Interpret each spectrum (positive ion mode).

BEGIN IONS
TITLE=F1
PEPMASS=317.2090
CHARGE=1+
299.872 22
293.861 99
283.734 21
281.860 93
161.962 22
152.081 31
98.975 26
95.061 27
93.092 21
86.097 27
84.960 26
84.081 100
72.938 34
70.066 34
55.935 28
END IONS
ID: Best ion formula, uncertain: C15H29N2O5+. A better scan would help confirm this. Elutes at 55 s.

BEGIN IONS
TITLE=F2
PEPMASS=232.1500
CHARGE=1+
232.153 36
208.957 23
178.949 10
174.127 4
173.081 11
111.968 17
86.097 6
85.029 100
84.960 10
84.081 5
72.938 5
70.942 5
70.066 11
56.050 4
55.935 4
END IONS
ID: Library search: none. No confident formula. Low-mass fragments fit 86.097 C5H12N+, 84.081 C5H10N+, 70.066 C4H8N+. Elutes at 52 s.

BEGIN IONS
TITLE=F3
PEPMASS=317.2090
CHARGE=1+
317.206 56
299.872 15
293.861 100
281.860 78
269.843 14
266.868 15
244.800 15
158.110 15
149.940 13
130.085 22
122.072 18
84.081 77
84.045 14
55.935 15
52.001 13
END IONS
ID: Best ion formula, uncertain: C15H29N2O5+. A better scan would help confirm this. Elutes at 56 s.

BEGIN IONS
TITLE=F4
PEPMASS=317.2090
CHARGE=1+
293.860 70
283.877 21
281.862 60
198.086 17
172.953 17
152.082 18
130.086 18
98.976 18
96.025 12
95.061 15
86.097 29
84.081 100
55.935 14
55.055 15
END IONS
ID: Best ion formula, uncertain: C15H29N2O5+. A better scan would help confirm this. Elutes at 51 s.

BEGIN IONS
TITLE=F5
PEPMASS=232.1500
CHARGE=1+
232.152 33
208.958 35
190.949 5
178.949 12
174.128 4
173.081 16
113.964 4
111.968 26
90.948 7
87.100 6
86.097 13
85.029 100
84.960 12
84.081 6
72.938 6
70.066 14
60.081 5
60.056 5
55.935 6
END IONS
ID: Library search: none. No confident formula. Low-mass fragments fit 86.097 C5H12N+, 84.081 C5H10N+, 70.066 C4H8N+, 60.081 C3H10N+. Elutes at 50 s.

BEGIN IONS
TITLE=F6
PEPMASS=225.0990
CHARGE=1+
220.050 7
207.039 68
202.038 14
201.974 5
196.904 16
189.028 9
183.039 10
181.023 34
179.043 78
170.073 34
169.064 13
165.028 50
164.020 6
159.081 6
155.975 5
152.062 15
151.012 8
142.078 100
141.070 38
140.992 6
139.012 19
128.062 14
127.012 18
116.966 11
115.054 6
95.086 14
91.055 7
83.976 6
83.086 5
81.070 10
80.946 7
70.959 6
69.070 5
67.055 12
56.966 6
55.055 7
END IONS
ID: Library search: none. No confident formula. Low-mass fragments fit 115.054 C9H7+, 95.086 C7H11+, 91.055 C7H7+, 83.086 C6H11+, 81.070 C6H9+, 69.070 C5H9+, 67.055 C5H7+, 55.055 C4H7+. Elutes at 53 s.

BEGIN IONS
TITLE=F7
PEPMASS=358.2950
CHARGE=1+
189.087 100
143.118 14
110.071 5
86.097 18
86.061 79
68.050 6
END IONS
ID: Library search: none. No confident formula. Low-mass fragments fit 86.097 C5H12N+, 86.061 C4H8NO+, 68.050 C4H6N+. Often a marker: 86.097 (leucine or isoleucine immonium); isomers are possible. Elutes at 50 s.

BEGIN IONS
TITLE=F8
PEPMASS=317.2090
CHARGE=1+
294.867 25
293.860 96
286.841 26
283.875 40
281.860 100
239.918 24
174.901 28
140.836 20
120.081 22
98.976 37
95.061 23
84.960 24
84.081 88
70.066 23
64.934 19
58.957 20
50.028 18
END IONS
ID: Best ion formula, uncertain: C15H29N2O5+. A better scan would help confirm this. Elutes at 54 s.

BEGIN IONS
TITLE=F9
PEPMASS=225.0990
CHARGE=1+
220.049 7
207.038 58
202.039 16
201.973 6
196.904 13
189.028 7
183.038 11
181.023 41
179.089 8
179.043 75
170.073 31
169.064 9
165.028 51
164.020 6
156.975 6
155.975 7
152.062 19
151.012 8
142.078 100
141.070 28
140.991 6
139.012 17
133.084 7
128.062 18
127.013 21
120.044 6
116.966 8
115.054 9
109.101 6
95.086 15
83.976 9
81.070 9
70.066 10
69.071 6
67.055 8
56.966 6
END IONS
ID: Likely inorganic or metal-containing ion. A better scan would help confirm this. Confidence 0.77. Elutes at 51 s.

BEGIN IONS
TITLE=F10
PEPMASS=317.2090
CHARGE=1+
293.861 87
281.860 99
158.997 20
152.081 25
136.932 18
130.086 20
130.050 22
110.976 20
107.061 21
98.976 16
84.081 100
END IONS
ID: Best ion formula, uncertain: C15H29N2O5+. A better scan would help confirm this. Elutes at 52 s.

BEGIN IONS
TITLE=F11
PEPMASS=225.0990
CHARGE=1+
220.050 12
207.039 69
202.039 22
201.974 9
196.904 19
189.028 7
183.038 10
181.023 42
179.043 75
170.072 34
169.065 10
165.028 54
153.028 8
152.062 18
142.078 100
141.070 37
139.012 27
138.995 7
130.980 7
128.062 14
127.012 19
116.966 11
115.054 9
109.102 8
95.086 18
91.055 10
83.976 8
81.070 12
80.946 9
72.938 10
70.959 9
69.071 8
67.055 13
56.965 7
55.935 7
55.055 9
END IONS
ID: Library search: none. No confident formula. Low-mass fragments fit 115.054 C9H7+, 109.102 C8H13+, 95.086 C7H11+, 91.055 C7H7+, 81.070 C6H9+, 69.071 C5H9+, 67.055 C5H7+, 55.055 C4H7+. Elutes at 55 s.

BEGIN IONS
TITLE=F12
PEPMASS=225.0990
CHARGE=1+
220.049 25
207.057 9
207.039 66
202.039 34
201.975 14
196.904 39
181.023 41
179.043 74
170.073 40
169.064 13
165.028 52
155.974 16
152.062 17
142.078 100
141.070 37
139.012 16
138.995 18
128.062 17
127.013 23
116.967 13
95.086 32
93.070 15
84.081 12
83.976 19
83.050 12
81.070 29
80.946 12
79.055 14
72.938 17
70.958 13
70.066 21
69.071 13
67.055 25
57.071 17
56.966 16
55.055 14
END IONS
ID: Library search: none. No confident formula. Losses from the precursor: C2H8NO4P to 84.081. Low-mass fragments fit 95.086 C7H11+, 93.070 C7H9+, 81.070 C6H9+, 79.055 C6H7+, 70.066 C4H8N+, 67.055 C5H7+, 57.071 C4H9+, 55.055 C4H7+. Often a marker: 70.066 (proline immonium); isomers are possible. Elutes at 56 s.

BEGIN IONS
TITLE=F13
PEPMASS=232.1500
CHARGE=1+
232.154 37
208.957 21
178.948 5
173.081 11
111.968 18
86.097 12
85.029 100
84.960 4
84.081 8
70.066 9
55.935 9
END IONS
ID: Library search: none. No confident formula. Low-mass fragments fit 86.097 C5H12N+, 84.081 C5H10N+, 70.066 C4H8N+. Elutes at 53 s.

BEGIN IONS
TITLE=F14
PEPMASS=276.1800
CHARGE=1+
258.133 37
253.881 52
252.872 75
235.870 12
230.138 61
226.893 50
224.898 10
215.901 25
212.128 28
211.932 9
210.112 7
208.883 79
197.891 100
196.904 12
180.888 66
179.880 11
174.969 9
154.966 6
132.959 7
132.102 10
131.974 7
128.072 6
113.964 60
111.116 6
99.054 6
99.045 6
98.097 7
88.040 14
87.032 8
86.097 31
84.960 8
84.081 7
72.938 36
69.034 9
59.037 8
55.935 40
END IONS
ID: Likely inorganic or metal-containing ion. Confidence 0.80. Elutes at 50 s.

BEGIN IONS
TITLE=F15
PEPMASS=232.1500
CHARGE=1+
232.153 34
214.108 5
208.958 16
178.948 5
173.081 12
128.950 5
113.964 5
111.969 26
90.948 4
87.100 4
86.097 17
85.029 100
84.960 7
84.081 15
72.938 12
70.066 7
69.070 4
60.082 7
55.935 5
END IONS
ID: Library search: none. No confident formula. Low-mass fragments fit 86.097 C5H12N+, 84.081 C5H10N+, 70.066 C4H8N+, 60.082 C3H10N+. Often a marker: 86.097 (leucine or isoleucine immonium); isomers are possible. Elutes at 55 s.

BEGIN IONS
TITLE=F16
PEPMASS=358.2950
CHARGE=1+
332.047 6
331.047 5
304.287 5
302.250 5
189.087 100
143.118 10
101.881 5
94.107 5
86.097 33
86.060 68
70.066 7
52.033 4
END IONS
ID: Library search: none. No confident formula. Low-mass fragments fit 86.097 C5H12N+, 86.060 C4H8NO+, 70.066 C4H8N+. Often a marker: 86.097 (leucine or isoleucine immonium); isomers are possible. Elutes at 51 s.

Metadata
Sample origin: Papio
Mass spectrometer: Q Exactive
Preparation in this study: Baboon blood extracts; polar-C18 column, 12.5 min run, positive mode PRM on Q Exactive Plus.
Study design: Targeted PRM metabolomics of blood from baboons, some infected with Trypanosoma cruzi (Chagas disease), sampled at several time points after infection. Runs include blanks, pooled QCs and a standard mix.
Material: blood
Method: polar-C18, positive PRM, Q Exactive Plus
Project: Massive UTEP BB Pos PRM 04192019
